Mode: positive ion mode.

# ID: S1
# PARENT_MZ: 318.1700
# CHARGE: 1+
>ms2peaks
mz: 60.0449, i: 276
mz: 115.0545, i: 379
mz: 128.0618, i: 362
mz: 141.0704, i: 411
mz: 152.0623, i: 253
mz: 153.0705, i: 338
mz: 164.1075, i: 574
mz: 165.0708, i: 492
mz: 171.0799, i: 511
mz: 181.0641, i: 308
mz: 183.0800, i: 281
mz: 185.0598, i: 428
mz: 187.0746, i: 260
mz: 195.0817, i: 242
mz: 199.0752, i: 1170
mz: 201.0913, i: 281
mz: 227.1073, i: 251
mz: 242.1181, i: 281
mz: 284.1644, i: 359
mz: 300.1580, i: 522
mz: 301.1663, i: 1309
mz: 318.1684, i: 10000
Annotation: By mass alone: 171.0799 C12H11O+, 164.1075 C10H14NO+, 115.0545 C9H7+. tR 5.5 min.

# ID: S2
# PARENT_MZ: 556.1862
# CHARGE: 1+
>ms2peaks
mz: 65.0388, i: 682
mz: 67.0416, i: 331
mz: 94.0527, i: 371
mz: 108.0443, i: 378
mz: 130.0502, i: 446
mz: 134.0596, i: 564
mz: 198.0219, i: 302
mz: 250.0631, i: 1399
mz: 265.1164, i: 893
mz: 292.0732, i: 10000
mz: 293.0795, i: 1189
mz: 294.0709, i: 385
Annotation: By mass alone: 134.0596 C8H8NO+, 65.0388 C5H5+. tR 5.4 min.

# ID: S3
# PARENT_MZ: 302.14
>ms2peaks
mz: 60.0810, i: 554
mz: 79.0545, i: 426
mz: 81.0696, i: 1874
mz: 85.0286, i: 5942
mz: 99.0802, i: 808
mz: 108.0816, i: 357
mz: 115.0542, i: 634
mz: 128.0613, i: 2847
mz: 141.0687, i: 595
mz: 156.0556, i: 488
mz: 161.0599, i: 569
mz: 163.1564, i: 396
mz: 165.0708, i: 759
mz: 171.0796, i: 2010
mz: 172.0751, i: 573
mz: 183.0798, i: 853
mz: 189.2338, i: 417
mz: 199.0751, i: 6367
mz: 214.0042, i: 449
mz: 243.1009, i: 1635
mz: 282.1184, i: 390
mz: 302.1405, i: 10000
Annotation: Best ion formula, uncertain: C17H21N2OS+. What was isolated is the M+1 isotope of that ion. tR 5.5 min.

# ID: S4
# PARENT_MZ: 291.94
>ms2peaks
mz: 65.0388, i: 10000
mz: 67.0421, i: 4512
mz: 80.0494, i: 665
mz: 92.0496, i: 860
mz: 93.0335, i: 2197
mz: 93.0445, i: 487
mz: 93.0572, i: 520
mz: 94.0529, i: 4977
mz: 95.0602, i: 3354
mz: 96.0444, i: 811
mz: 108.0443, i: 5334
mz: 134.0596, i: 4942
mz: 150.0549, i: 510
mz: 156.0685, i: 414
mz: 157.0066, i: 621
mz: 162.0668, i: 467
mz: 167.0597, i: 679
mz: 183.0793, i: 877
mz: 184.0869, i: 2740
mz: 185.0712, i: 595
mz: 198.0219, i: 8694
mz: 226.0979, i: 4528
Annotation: By mass alone: 80.0494 C5H6N+, 65.0388 C5H5+. tR 5.3 min.

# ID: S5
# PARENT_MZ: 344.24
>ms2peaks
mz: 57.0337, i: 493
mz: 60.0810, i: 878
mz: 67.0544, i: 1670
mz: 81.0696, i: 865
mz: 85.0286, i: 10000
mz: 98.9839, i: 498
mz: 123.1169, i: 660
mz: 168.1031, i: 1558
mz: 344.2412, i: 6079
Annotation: By mass alone: 123.1169 C9H15+, 85.0286 C4H5O2+, 81.0696 C6H9+, 67.0544 C5H7+, 60.0810 C3H10N+. Often a marker: 85.0286 (the acylcarnitine marker); isomers are possible. tR 5.3 min.

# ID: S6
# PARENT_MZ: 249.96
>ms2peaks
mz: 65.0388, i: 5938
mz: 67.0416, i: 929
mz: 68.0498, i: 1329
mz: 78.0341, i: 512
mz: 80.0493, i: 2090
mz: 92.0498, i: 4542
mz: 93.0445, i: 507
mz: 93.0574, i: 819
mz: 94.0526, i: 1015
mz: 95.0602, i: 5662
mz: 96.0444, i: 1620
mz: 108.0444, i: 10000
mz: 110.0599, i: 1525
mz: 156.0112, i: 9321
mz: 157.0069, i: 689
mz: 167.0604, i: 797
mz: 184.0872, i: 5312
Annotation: Unassigned. tR 5.4 min.

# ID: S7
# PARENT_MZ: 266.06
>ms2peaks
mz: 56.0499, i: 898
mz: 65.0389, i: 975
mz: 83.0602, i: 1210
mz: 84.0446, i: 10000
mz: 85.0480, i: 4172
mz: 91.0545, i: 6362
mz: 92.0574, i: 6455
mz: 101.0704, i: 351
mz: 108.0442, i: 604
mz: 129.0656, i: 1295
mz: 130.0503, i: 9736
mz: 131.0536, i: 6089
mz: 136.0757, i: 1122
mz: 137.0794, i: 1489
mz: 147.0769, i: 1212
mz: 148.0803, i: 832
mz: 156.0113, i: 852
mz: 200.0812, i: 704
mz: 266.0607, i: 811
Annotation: By mass alone: 136.0757 C8H10NO+, 108.0442 C6H6NO+, 91.0545 C7H7+, 84.0446 C4H6NO+, 83.0602 C4H7N2+, 65.0389 C5H5+, 56.0499 C3H6N+. Often a marker: 91.0545 (benzyl or tropylium), 84.0446 (glutamate or glutamine fragment); isomers are possible. tR 5.6 min.

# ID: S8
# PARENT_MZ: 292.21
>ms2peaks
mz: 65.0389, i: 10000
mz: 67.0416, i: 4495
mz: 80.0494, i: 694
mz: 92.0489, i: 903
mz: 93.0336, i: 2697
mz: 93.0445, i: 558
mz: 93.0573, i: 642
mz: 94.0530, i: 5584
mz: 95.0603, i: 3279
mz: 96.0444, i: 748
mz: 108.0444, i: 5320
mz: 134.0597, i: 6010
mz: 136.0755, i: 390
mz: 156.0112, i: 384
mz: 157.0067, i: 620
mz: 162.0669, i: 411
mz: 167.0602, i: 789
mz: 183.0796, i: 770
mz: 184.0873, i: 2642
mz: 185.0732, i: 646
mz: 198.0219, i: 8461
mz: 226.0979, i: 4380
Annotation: By mass alone: 95.0603 C5H7N2+, 80.0494 C5H6N+, 65.0389 C5H5+. tR 5.4 min.

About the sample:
Source: Homo sapiens
Acquired on: Q Exactive
Smoking: NonSmoker
Clinical group: resistant hypertension patients
Material: urine
Extract: chloroform/methanol/water (1:3:1)
Method: pHILIC, Q Exactive, positive mode MS/MS
Data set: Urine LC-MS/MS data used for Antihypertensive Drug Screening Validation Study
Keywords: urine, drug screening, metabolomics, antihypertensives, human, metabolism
